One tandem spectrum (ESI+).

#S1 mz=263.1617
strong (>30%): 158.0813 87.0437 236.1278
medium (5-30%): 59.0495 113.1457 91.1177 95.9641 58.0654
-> Best ion formula, uncertain: C14H24NaO3+. Another ion of the same compound would help confirm this. Some main peaks are unassigned, so the spectrum may be mixed. RT = 1.5 min

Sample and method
Organism: Homo sapiens
Instrument: Q Exactive
Run type: standard
Extract: ethanol-water (9:1)
Method: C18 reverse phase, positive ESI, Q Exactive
Keywords: SEED, untargeted metabolomics, fecal
Repository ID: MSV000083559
